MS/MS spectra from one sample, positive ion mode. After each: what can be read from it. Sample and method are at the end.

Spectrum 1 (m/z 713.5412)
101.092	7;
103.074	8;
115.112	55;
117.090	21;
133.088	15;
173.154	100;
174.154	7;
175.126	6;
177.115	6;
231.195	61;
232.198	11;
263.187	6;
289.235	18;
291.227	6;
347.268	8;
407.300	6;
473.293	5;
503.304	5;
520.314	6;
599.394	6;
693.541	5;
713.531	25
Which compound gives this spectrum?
Ion formula probably C37H77O12+. Likely class: Organooxygen compounds. Elutes at 7.2 min.
Structure candidates for C37H76O12 [M+H]+, most likely first: CCCCOCC(C)OCC(C)OCC(C)OCC(C)OCC(C)OCC(C)OCC(C)OCC(C)OCC(C)OCC(C)OCC(C)O, p=0.20 | CCCCOC(C)COC(C)COC(C)COC(C)COC(C)COC(C)COC(C)COC(C)COC(C)COC(C)COC(C)CO, p=0.14 | something else, p=0.66
Peaks: 103.074 C5H11O2+ | 115.112 C7H15O+ | 117.090 C6H13O2+ | 173.154 C10H21O2+ | 231.195 C13H27O3+ | 263.187 C13H27O5+ | 289.235 C16H33O4+ | 407.300 C21H43O7+ | 473.293 C21H45O11+ | 503.304 C22H47O12+ | 599.394 C29H59O12+

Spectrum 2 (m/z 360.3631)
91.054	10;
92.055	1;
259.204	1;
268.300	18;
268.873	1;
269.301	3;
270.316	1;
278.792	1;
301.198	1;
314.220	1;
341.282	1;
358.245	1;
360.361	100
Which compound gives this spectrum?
Ion formula C25H46N+; adduct and structure open. Likely class: Benzene and substituted derivatives. A better scan would help confirm this. Elutes at 7.0 min.
Peaks: 91.054 C7H7+ | 268.300 C18H38N+ | 360.361 C25H46N+ precursor

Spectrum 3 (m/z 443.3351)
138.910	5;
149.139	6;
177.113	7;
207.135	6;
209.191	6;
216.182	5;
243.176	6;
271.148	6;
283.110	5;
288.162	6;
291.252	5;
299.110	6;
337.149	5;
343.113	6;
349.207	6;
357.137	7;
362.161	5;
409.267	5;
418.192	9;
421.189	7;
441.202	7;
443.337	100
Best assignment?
Ion formula C23H48NaO6+; adduct and structure open. This ion alone may not settle the call. Elutes at 7.0 min.

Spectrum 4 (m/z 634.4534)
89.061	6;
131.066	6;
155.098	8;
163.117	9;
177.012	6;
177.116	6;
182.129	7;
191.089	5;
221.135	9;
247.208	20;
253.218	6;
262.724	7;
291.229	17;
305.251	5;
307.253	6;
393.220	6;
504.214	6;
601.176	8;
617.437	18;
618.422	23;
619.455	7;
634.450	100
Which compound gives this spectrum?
Ion formula probably C33H64NO10+. Elutes at 6.6 min.

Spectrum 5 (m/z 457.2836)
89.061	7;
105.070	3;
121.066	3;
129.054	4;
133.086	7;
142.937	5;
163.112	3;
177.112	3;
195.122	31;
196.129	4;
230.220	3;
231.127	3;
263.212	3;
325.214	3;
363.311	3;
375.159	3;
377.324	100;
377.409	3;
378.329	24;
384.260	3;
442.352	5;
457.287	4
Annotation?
[M+H]+ of C21H44O8S; a weak lead is CCCCCCCCCCCCCOCCOCCOCCOCCOS(=O)(=O)O or something close to it. Likely class: Organic sulfuric acids and derivatives. Elutes at 6.2 min.
Structure candidates for C21H44O8S [M+H]+, most likely first: CCCCCCCCCCCCCOCCOCCOCCOCCOS(=O)(=O)O, p=0.60 | something else, p=0.40
Peaks: 89.061 C4H9O2+ | 133.086 C6H13O3+ | 377.324 C21H45O5+ | 457.287 C21H45O8S+ precursor

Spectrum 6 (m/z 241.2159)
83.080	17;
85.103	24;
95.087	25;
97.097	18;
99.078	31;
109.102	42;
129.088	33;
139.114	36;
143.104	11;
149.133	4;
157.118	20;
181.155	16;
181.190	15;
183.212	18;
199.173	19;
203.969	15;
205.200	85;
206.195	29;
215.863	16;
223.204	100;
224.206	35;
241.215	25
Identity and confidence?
Ion formula C15H29O2+; adduct and structure open. Some main peaks are unassigned, so the spectrum may be mixed. Elutes at 6.8 min.

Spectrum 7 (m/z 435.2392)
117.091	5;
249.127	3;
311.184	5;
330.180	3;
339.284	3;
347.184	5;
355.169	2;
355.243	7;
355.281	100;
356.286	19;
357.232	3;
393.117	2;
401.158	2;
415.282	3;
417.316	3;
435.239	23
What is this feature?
Likely 2-[2-(2-tridecoxyethoxy)ethoxy]ethyl hydrogen sulfate, CCCCCCCCCCCCCOCCOCCOCCOS(=O)(=O)O or a close isomer (C19H40O7S, [M+Na]+). Elutes at 6.2 min.
Structure candidates for C19H40O7S [M+Na]+, most likely first: 2-[2-(2-tridecoxyethoxy)ethoxy]ethyl hydrogen sulfate, CCCCCCCCCCCCCOCCOCCOCCOS(=O)(=O)O, p=0.75 | something else, p=0.25
Peaks: 117.091 C6H13O2+ | 347.184 C15H32NaO5S+ | 355.243 C18H36NaO5+ | 355.281 C19H40NaO4+ | 435.239 C19H40NaO7S+ precursor

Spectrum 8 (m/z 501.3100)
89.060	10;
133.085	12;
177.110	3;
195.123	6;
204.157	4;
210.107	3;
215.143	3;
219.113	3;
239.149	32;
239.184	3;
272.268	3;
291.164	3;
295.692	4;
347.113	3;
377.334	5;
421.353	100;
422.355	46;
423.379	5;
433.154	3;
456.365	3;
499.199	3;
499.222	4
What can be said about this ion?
[M+H]+ of C23H48O9S; a weak lead is CCCCCCCCCCCCCOCCOCCOCCOCCOCCOS(=O)(=O)O or something close to it. Likely class: Organic sulfuric acids and derivatives. Elutes at 6.2 min.
Structure candidates for C23H48O9S [M+H]+, most likely first: CCCCCCCCCCCCCOCCOCCOCCOCCOCCOS(=O)(=O)O, p=0.61 | something else, p=0.39
Peaks: 89.060 C4H9O2+ | 133.085 C6H13O3+ | 195.123 C8H19O5+ | 421.353 C23H49O6+

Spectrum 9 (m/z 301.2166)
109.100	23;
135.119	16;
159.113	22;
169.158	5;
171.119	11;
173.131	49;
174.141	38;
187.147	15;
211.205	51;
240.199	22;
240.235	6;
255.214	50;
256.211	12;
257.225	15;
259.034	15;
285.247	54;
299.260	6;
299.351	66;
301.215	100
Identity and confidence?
Ion formula probably C20H29O2+. Elutes at 6.6 min.

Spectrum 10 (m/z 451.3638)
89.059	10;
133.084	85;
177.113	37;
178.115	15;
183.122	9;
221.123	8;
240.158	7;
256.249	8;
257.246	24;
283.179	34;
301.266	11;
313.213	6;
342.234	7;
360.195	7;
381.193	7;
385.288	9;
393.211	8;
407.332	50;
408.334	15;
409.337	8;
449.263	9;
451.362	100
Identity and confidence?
Ion formula probably C24H51O7+. Elutes at 6.7 min.
Structure candidates for C24H50O7 [M+H]+, most likely first: Hexaethylene glycol monododecyl ether, CCCCCCCCCCCCOCCOCCOCCOCCOCCOCCO, p=0.38 | CC(C)CC(C)CC(CC(C)C)OCCOCCOCCOCCOCCOCCO, p=0.03 | something else, p=0.59
Peaks: 257.246 C16H33O2+ | 407.332 C22H47O6+ | 451.362 C24H51O7+ precursor

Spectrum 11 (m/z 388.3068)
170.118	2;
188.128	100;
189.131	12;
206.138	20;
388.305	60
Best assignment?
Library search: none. Ranked ion formulas (unconfirmed): C21H42NO5+ (score 0.65, explains 70%). Assuming C21H42NO5+: fragments: 206.138 C9H20NO4+, 188.128 C9H18NO3+. Elutes at 6.4 min.

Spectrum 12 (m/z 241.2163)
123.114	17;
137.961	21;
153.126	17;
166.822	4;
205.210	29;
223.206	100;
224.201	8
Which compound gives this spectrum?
Ion formula probably C15H29O2+. Elutes at 6.9 min.
Structure candidates for C15H28O2 [M+H]+, most likely first: 4-(4-methylcyclohexyl)-2-propan-2-yloxan-4-ol, CC1CCC(C2(O)CCOC(C(C)C)C2)CC1, p=0.16 | CC(C)(O)C1CCC2(C)CCCC(C)(O)C2C1, p=0.09 | 2-ethyl-2-methyl-4-(3-methylcyclohexyl)oxan-4-ol, CCC1(C)CC(O)(C2CCCC(C)C2)CCO1, p=0.06 | 7-epi-ent-eudesmane-5,11-diol, CC1CCCC2(C)CCC(C(C)(C)O)CC12O, p=0.06 | something else, p=0.63
Peaks: 153.126 C10H17O+ | 223.206 C15H27O+

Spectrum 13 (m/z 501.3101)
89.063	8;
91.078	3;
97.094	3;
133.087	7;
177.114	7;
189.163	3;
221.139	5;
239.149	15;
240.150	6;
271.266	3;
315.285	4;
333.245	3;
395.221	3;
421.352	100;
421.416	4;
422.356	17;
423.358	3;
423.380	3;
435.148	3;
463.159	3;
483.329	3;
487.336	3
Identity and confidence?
[M+H]+ of C23H48O9S; a weak lead is CCCCCCCCCCCCCOCCOCCOCCOCCOCCOS(=O)(=O)O or something close to it. Likely class: Organic sulfuric acids and derivatives. Elutes at 6.2 min.
Structure candidates for C23H48O9S [M+H]+, most likely first: CCCCCCCCCCCCCOCCOCCOCCOCCOCCOS(=O)(=O)O, p=0.60 | something else, p=0.40
Peaks: 133.087 C6H13O3+ | 177.114 C8H17O4+ | 221.139 C10H21O5+ | 239.149 C10H23O6+ | 421.352 C23H49O6+

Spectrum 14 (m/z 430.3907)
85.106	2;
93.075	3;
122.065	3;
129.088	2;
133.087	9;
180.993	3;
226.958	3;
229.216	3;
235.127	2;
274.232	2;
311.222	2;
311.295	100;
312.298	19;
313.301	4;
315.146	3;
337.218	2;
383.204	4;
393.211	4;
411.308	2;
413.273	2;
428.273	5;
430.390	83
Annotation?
[M]+ of C25H52NO4; a weak lead is bis(2-hydroxyethyl)-methyl-(2-octadecanoyloxyethyl)azanium, CCCCCCCCCCCCCCCCCC(=O)OCC[N+](C)(CCO)CCO or something close to it. A better scan would help confirm this. Elutes at 6.8 min.
Structure candidates, most likely first: bis(2-hydroxyethyl)-methyl-(2-octadecanoyloxyethyl)azanium, CCCCCCCCCCCCCCCCCC(=O)OCC[N+](C)(CCO)CCO as [M]+, p=0.55 | 2-(2-prop-2-enoxyethoxy)ethyl octadecanoate, C=CCOCCOCCOC(=O)CCCCCCCCCCCCCCCCC as [M+NH4]+, p=0.03 | 2-[2-[2-(methylamino)ethoxy]ethoxy]ethyl octadecanoate, CCCCCCCCCCCCCCCCCC(=O)OCCOCCOCCNC as [M+H]+, p=0.03 | something else, p=0.39
Peaks: 311.295 C20H39O2+ | 430.390 C25H52NO4+ precursor

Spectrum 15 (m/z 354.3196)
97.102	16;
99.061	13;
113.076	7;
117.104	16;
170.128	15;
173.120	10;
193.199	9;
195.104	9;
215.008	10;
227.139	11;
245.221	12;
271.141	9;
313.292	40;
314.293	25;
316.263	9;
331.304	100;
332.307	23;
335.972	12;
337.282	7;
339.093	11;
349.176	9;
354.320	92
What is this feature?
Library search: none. No confident formula. Fragments with one fitting formula: 117.104 C5H13N2O+, 97.102 C7H13+. Elutes at 7.1 min.

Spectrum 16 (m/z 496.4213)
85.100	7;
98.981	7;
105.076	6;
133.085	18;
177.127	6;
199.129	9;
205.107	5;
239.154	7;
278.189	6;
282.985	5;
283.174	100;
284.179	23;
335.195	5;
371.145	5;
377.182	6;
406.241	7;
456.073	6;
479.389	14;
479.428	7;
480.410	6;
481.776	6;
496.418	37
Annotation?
Ion C26H58NO7+, likely [M+NH4]+ of C26H54O7; structure open. Elutes at 7.3 min.
Structure candidates for C26H54O7 [M+NH4]+, most likely first: 3,6,9,12,15,18-Hexaoxadotriacontan-1-ol, CCCCCCCCCCCCCCOCCOCCOCCOCCOCCOCCO, p=0.38 | CCCCCCCCOCCOCCOCCOCCOCCOCCOCCCCCC, p=0.03 | something else, p=0.59
Peaks: 85.100 C6H13+ | 177.127 C12H17O+ | 205.107 C9H17O5+ | 283.174 C12H27O7+ | 479.389 C26H55O7+ | 496.418 C26H58NO7+ precursor

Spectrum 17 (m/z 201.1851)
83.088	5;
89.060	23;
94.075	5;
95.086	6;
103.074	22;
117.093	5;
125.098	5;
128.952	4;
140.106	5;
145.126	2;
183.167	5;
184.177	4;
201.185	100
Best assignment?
[M+H]+ of C12H24O2; a weak lead is Dodecanoic acid, CCCCCCCCCCCC(=O)O or something close to it. Likely class: Fatty Acyls. A better scan would help confirm this. Elutes at 6.3 min.
Structure candidates for C12H24O2 [M+H]+, most likely first: Dodecanoic acid, CCCCCCCCCCCC(=O)O, p=0.51 | Methyl undecanoate, CCCCCCCCCCC(=O)OC, p=0.03 | something else, p=0.46
Peaks: 95.086 C7H11+ | 103.074 C5H11O2+ | 117.093 C6H13O2+ | 201.185 C12H25O2+ precursor

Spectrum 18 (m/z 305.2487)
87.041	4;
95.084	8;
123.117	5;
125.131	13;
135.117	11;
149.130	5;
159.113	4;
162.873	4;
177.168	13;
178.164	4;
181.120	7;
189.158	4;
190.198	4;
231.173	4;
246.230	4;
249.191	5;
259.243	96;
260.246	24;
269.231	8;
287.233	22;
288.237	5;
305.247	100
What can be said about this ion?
Ion formula C20H33O2+; adduct and structure open. A better scan would help confirm this. Elutes at 7.3 min.
Structure candidates for C20H32O2 [M+H]+, most likely first: Dihydroisopimaric acid, CCC1(C)CCC2C(=CCC3C(C)(C(=O)O)CCCC23C)C1, p=0.18 | 8(14)-Abietenic acid, CC(C)C1C=C2CCC3C(C)(C(=O)O)CCCC3(C)C2CC1, p=0.04 | something else, p=0.78
Peaks: 95.084 C7H11+ | 123.117 C9H15+ | 125.131 C9H17+ | 135.117 C10H15+ | 259.243 C19H31+ | 287.233 C20H31O+ | 305.247 C20H33O2+ precursor

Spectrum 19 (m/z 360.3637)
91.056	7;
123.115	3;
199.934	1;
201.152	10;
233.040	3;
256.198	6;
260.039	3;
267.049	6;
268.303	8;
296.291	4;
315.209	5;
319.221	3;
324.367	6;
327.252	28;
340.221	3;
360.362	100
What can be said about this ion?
Ion formula probably C25H46N+. Elutes at 7.0 min.

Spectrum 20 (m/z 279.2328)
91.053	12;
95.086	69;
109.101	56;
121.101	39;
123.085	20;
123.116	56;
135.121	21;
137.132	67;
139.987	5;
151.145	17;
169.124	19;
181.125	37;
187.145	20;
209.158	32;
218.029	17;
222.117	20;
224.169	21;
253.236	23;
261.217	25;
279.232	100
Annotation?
Ion C18H31O2+, likely [M+H]+ of C18H30O2; structure open. Elutes at 7.0 min.
Peaks: 91.053 C7H7+ | 95.086 C7H11+ | 109.101 C8H13+ | 121.101 C9H13+ | 123.116 C9H15+ | 137.132 C10H17+ | 169.124 C10H17O2+ | 279.232 C18H31O2+ precursor

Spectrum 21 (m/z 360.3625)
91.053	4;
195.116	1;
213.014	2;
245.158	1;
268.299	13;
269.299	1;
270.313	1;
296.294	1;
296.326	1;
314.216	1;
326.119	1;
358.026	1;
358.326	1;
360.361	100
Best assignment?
[M]+ of C25H46N; a weak lead is Cetalkonium, CCCCCCCCCCCCCCCC[N+](C)(C)Cc1ccccc1 or something close to it. Likely class: Benzene and substituted derivatives. A better scan would help confirm this. Elutes at 7.0 min.
Structure candidates, most likely first: Cetalkonium, CCCCCCCCCCCCCCCC[N+](C)(C)Cc1ccccc1 as [M]+, p=0.55 | benzyl-diethyl-tetradecylazanium, CCCCCCCCCCCCCC[N+](CC)(CC)Cc1ccccc1 as [M]+, p=0.03 | N-benzyloctadecan-1-amine, CCCCCCCCCCCCCCCCCCNCc1ccccc1 as [M+H]+, p=0.03 | something else, p=0.39
Peaks: 91.053 C7H7+ | 268.299 C18H38N+ | 270.313 C18H40N+ | 360.361 C25H46N+ precursor

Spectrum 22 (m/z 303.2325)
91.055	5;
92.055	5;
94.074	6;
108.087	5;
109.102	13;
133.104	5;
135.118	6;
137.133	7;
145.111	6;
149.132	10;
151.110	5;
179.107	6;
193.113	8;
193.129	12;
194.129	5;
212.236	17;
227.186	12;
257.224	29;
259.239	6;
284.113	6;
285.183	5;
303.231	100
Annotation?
Ion formula C20H31O2+; adduct and structure open. Elutes at 6.3 min.

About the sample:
Sample origin: Homo sapiens
Acquired on: maXis
Preparation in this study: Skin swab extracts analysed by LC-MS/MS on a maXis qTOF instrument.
Material: skin swab extract
Project: skin swabs
